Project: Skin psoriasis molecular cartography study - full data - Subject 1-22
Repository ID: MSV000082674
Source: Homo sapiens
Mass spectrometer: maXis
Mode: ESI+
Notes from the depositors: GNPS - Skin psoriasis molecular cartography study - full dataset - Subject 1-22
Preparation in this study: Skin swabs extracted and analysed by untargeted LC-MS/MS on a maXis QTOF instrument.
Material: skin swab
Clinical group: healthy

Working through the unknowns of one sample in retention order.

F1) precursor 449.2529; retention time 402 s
MZ=171.102|INT=5.34 [C9H15O3+]
MZ=179.018|INT=6.03
MZ=194.120|INT=5.44
MZ=205.124|INT=5.44 [C10H21O2S+]
MZ=231.021|INT=6.33
MZ=327.221|INT=6.73
MZ=369.298|INT=100.00 [C20H42NaO4+]
MZ=370.301|INT=34.52
MZ=447.270|INT=7.42
MZ=449.259|INT=15.82 [C20H42NaO7S+ (precursor)]
ID: [M+Na]+ of C20H42O7S; a weak lead is 2-[2-(2-tetradecoxyethoxy)ethoxy]ethyl hydrogen sulfate, CCCCCCCCCCCCCCOCCOCCOCCOS(=O)(=O)O or something close to it. Likely class: Organic sulfuric acids and derivatives.
Chance of each structure for C20H42O7S [M+Na]+: 2-[2-(2-tetradecoxyethoxy)ethoxy]ethyl hydrogen sulfate, CCCCCCCCCCCCCCOCCOCCOCCOS(=O)(=O)O: 0.69; not listed: 0.31

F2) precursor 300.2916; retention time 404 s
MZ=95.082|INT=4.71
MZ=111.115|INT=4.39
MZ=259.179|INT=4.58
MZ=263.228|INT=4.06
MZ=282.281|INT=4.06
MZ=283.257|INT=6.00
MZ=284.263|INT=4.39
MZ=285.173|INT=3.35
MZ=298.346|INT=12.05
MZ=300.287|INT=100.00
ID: Ion formula C18H38NO2+; adduct and structure open. A better scan would help confirm this.

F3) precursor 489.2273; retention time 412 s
MZ=83.049|INT=7.10 [C5H7O+]
MZ=105.069|INT=100.00 [C8H9+]
MZ=119.049|INT=12.42 [C8H7O+]
MZ=157.106|INT=8.62
MZ=203.180|INT=7.23 [C15H23+]
MZ=249.116|INT=11.28
MZ=322.262|INT=9.38
MZ=383.153|INT=12.04
MZ=487.360|INT=42.09
MZ=489.231|INT=16.98 [C30H33O6+ (precursor)]
ID: Tentative composition C30H33O6+. Another ion of the same compound would help confirm this.

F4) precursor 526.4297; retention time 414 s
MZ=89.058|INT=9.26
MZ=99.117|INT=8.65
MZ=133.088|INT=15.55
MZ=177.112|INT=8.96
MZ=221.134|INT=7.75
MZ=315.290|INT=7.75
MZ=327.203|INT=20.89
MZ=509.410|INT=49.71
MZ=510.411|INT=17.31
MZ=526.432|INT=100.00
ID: Tentative composition C27H60NO8+. Another ion of the same compound would help confirm this.

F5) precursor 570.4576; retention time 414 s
MZ=117.090|INT=8.15 [C6H13O2+]
MZ=177.111|INT=7.80 [C8H17O4+]
MZ=223.140|INT=5.37
MZ=239.148|INT=5.55 [C10H23O6+]
MZ=371.228|INT=7.05 [C16H35O9+]
MZ=511.202|INT=6.53
MZ=553.431|INT=29.00 [C29H61O9+]
MZ=554.429|INT=13.51 [C28H60NO9+]
MZ=555.445|INT=5.89
MZ=570.455|INT=100.00
ID: Ion formula C29H64NO9+; adduct and structure open. Likely class: Organooxygen compounds. A better scan would help confirm this.

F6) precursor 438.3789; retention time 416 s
MZ=89.058|INT=5.75
MZ=239.148|INT=17.11 [C10H23O6+]
MZ=271.263|INT=5.90
MZ=315.293|INT=4.20
MZ=421.270|INT=4.35
MZ=421.354|INT=100.00 [C23H49O6+]
MZ=422.356|INT=33.91
MZ=438.374|INT=9.95 [C23H52NO6+ (precursor)]
ID: Likely formula C23H48O6 ([M+NH4]+, ion C23H52NO6+). A better scan would help confirm this.
Chance of each structure for C23H48O6 [M+NH4]+: 2-[2-[2-[2-(2-tridecoxyethoxy)ethoxy]ethoxy]ethoxy]ethanol, CCCCCCCCCCCCCOCCOCCOCCOCCOCCO: 0.10; CC(C)CCCCCCCCCCOCCOCCOCCOCCOCCO: 0.03; not listed: 0.87

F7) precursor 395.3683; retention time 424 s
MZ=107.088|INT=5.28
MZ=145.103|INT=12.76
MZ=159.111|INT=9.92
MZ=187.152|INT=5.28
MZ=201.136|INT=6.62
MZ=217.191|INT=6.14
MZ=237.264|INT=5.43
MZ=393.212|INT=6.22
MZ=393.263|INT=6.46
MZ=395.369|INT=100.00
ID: Tentative composition C29H47+. A better scan would help confirm this.

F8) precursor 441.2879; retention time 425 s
MZ=126.024|INT=9.75
MZ=133.084|INT=9.41
MZ=151.094|INT=62.50
MZ=151.153|INT=13.44
MZ=187.148|INT=10.59 [C14H19+]
MZ=230.093|INT=11.93
MZ=255.273|INT=10.08
MZ=361.329|INT=100.00 [C21H45O4+]
MZ=362.330|INT=10.25
MZ=390.984|INT=9.92
ID: [M+H]+ of C21H44O7S; a weak lead is 2-[2-(2-pentadecoxyethoxy)ethoxy]ethyl hydrogen sulfate, CCCCCCCCCCCCCCCOCCOCCOCCOS(=O)(=O)O or something close to it. A better scan would help confirm this.
Chance of each structure for C21H44O7S [M+H]+: 2-[2-(2-pentadecoxyethoxy)ethoxy]ethyl hydrogen sulfate, CCCCCCCCCCCCCCCOCCOCCOCCOS(=O)(=O)O: 0.61; not listed: 0.39

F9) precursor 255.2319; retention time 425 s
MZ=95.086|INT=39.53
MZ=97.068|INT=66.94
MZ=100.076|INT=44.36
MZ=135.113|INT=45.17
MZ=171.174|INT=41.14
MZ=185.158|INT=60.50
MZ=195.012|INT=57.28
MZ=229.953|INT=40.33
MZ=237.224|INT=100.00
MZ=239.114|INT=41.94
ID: Likely formula C16H30O2 ([M+H]+, ion C16H31O2+). Much of the strong signal is not assigned to this ion.

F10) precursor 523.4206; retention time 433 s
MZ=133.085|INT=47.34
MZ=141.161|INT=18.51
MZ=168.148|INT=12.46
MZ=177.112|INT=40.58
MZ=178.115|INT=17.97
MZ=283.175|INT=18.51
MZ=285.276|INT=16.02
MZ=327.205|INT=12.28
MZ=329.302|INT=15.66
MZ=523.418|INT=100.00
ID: Likely formula C28H58O8 ([M+H]+, ion C28H59O8+).

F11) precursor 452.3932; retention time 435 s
MZ=133.085|INT=10.01
MZ=177.115|INT=8.50
MZ=239.148|INT=14.17 [C10H23O6+]
MZ=435.368|INT=100.00 [C24H51O6+]
MZ=436.372|INT=21.24
MZ=452.391|INT=9.71 [C24H54NO6+ (precursor)]
ID: [M+NH4]+ of C24H50O6; a weak lead is CCCCCCCCCCCCCCOCCOCCOCCOCCOCCO or something close to it. Likely class: Organooxygen compounds.
Chance of each structure for C24H50O6 [M+NH4]+: CCCCCCCCCCCCCCOCCOCCOCCOCCOCCO: 0.65; not listed: 0.35

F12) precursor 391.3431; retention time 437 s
MZ=89.060|INT=13.78
MZ=133.084|INT=25.07
MZ=169.035|INT=4.79
MZ=173.001|INT=5.36
MZ=177.111|INT=10.64
MZ=195.124|INT=68.80 [C8H19O5+]
MZ=196.128|INT=5.20
MZ=197.225|INT=7.01 [C14H29+]
MZ=293.203|INT=4.95
MZ=391.341|INT=100.00 [C22H47O5+ (precursor)]
ID: Likely formula C22H46O5 ([M+H]+, ion C22H47O5+). Likely class: Organooxygen compounds. A better scan would help confirm this.
Chance of each structure for C22H46O5 [M+H]+: 2-[2-[2-(2-tetradecoxyethoxy)ethoxy]ethoxy]ethanol, CCCCCCCCCCCCCCOCCOCCOCCOCCO: 0.47; not listed: 0.53

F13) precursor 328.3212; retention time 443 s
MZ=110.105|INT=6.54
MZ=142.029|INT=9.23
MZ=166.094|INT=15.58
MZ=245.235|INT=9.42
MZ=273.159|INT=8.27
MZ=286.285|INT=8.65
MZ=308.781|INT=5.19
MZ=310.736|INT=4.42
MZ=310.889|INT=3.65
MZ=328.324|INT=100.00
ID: Ion formula C20H42NO2+; adduct and structure open.

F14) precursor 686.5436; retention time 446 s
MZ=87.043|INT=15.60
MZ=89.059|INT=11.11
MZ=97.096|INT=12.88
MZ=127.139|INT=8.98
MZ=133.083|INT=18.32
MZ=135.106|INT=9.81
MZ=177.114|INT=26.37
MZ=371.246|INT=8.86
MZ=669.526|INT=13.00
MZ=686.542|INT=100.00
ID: Tentative composition C35H76NO11+. A better scan would help confirm this.

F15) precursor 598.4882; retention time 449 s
MZ=89.062|INT=4.52
MZ=133.085|INT=7.75
MZ=137.130|INT=3.41
MZ=177.111|INT=6.59
MZ=221.143|INT=3.01
MZ=493.411|INT=3.12 [C27H57O7+]
MZ=581.466|INT=31.64 [C31H65O9+]
MZ=582.462|INT=16.03
MZ=583.462|INT=5.02
MZ=598.487|INT=100.00 [C31H68NO9+ (precursor)]
ID: Likely formula C31H64O9 ([M+NH4]+, ion C31H68NO9+).
Chance of each structure for C31H64O9 [M+NH4]+: CCCCCCCCCCCCCCCOCCOCCOCCOCCOCCOCCOCCOCCO: 0.51; not listed: 0.49

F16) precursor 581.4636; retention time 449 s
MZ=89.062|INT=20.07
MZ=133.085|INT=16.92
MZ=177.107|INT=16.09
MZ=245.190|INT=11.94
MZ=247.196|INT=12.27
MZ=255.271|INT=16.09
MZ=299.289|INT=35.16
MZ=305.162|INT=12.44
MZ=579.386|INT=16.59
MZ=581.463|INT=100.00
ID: Tentative composition C31H65O9+. A better scan would help confirm this.

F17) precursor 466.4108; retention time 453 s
MZ=89.059|INT=6.47
MZ=133.085|INT=14.33
MZ=141.162|INT=5.46
MZ=177.109|INT=5.51
MZ=239.149|INT=18.49 [C10H23O6+]
MZ=299.295|INT=4.98
MZ=449.384|INT=100.00 [C25H53O6+]
MZ=450.385|INT=31.57
MZ=451.388|INT=6.99
MZ=466.410|INT=11.40 [C25H56NO6+ (precursor)]
ID: Tentative composition C25H56NO6+. Another ion of the same compound would help confirm this.

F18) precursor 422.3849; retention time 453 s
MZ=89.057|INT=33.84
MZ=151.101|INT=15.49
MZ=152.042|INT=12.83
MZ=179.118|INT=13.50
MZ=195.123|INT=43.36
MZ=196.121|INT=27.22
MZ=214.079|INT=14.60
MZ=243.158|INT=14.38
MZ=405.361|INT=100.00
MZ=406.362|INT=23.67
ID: Tentative composition C23H52NO5+. A better scan would help confirm this.

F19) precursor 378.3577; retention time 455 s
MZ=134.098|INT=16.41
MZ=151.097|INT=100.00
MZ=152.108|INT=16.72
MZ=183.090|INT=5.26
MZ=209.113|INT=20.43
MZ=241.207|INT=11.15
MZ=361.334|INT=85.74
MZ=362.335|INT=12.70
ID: Ion formula C21H48NO4+; adduct and structure open. A better scan would help confirm this.

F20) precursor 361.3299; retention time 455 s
MZ=89.061|INT=30.15
MZ=133.089|INT=17.88
MZ=151.096|INT=100.00 [C6H15O4+]
MZ=163.078|INT=5.91
MZ=189.075|INT=7.73
MZ=211.237|INT=7.12
MZ=228.230|INT=8.03
MZ=299.300|INT=5.61
MZ=342.308|INT=5.15
MZ=361.329|INT=35.45 [C21H45O4+ (precursor)]
ID: Likely formula C21H44O4 ([M+H]+, ion C21H45O4+). A better scan would help confirm this.
Chance of each structure for C21H44O4 [M+H]+: 2-[2-(2-pentadecoxyethoxy)ethoxy]ethanol, CCCCCCCCCCCCCCCOCCOCCOCCO: 0.35; 1-[2-[2-(2-heptoxyethoxy)ethoxy]ethoxy]octane, CCCCCCCCOCCOCCOCCOCCCCCCC: 0.03; 2-[2-[2-(2-methyltetradecan-3-yloxy)ethoxy]ethoxy]ethanol, CCCCCCCCCCCC(OCCOCCOCCO)C(C)C: 0.03; 1-[2-[2-(2-pentoxyethoxy)ethoxy]ethoxy]decane, CCCCCCCCCCOCCOCCOCCOCCCCC: 0.03; not listed: 0.56

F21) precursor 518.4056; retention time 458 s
MZ=171.105|INT=14.07 [C12H13N+•]
MZ=181.054|INT=19.62
MZ=189.108|INT=27.71
MZ=227.131|INT=56.05 [C15H17NO+•]
MZ=245.139|INT=25.37 [C12H21O5+]
MZ=246.140|INT=15.14
MZ=313.272|INT=83.59 [C19H37O3+]
MZ=317.167|INT=20.47
MZ=321.314|INT=15.99 [C22H41O+]
MZ=483.368|INT=100.00 [C28H51O6+]
ID: Ion formula C28H56NO7+; adduct and structure open. Likely class: Glycerolipids. A better scan would help confirm this.

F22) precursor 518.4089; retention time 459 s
MZ=170.093|INT=11.10
MZ=189.115|INT=22.94 [C12H15NO+•]
MZ=227.128|INT=56.20 [C12H19O4+]
MZ=243.123|INT=19.93 [C12H19O5+]
MZ=245.137|INT=100.00 [C12H21O5+]
MZ=247.138|INT=10.49
MZ=313.274|INT=55.32 [C19H37O3+]
MZ=314.269|INT=12.89 [C18H36NO3+]
MZ=481.356|INT=19.04
MZ=483.368|INT=34.03 [C28H51O6+]
ID: Ion formula C28H56NO7+; adduct and structure open. Likely class: Glycerolipids. A better scan would help confirm this.

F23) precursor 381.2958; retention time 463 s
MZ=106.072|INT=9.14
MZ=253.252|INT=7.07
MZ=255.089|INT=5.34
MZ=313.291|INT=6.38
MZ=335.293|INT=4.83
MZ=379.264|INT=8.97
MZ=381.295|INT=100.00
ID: Ion formula C21H42NaO4+; adduct and structure open. Another ion of the same compound would help confirm this.

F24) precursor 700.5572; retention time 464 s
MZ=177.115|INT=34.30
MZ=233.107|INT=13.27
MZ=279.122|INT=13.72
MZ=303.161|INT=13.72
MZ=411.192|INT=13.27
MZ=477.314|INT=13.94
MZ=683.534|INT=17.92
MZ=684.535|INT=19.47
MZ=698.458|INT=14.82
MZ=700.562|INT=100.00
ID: Tentative composition C36H78NO11+. A better scan would help confirm this.

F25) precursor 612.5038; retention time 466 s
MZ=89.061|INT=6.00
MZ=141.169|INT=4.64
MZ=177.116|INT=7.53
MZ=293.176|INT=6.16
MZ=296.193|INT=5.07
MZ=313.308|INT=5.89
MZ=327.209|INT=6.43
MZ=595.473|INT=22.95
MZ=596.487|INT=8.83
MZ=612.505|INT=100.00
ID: Tentative composition C32H70NO9+. A better scan would help confirm this.

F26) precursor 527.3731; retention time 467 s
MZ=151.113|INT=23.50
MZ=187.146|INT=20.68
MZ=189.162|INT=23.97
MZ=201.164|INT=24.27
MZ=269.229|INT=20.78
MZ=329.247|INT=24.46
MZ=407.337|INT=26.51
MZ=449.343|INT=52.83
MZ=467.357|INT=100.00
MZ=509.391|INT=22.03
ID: Tentative composition C33H51O5+. Much of the strong signal is not assigned to this ion.

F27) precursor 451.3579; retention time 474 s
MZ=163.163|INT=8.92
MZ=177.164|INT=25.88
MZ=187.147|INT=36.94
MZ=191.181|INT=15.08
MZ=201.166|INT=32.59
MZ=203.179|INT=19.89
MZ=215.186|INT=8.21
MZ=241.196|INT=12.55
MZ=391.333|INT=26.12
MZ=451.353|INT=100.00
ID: Ion formula C31H47O2+; adduct and structure open.

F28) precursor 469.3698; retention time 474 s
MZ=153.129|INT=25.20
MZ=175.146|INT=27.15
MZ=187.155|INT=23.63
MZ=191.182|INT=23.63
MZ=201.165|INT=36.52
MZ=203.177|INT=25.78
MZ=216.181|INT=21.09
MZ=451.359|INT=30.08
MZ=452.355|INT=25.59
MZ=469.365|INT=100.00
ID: Tentative composition C31H49O3+. A better scan would help confirm this. Much of the strong signal is not assigned to this ion.

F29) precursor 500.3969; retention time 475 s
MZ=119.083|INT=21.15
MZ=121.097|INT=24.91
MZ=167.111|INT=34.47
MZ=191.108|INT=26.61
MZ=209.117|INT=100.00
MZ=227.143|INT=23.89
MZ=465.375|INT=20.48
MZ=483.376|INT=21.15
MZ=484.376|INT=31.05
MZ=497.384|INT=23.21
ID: Tentative composition C28H54NO6+. A better scan would help confirm this.

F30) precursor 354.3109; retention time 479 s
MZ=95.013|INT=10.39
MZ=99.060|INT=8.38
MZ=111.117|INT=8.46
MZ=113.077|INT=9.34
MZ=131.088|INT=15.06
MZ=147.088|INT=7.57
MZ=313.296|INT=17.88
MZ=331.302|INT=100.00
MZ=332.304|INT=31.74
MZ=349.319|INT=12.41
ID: Fragments with one fitting formula: 111.117 C8H15+, 95.013 C5H3O2+. No formula scored well. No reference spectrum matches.

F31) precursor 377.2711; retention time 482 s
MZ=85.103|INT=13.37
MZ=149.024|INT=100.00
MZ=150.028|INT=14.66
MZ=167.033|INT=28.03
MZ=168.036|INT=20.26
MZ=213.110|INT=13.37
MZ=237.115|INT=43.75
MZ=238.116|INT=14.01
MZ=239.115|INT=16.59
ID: Tentative composition C23H37O4+. A better scan would help confirm this. Much of the strong signal is not assigned to this ion.

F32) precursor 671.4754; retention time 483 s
MZ=171.102|INT=18.95 [C9H15O3+]
MZ=189.115|INT=23.14
MZ=227.127|INT=100.00 [C12H19O4+]
MZ=397.223|INT=79.69 [C21H33O7+]
MZ=415.232|INT=84.13 [C21H35O8+]
MZ=416.233|INT=24.93
MZ=483.367|INT=70.21 [C28H51O6+]
MZ=484.369|INT=21.51
MZ=653.461|INT=42.82 [C37H65O9+]
MZ=654.474|INT=22.23 [C37H66O9+•]
ID: Tentative composition C37H67O10+.

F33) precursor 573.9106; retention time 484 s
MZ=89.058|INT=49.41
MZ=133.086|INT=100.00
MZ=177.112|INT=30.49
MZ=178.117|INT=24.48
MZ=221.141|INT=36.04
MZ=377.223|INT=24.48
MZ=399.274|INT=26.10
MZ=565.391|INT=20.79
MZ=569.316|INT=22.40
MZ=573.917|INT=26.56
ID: No formula scored well. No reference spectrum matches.

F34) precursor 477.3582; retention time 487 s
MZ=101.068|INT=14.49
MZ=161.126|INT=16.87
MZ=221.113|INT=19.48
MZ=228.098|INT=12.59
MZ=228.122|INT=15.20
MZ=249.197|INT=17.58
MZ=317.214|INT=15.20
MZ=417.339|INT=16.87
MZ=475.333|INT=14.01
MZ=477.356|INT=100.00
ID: Tentative composition C29H49O5+.
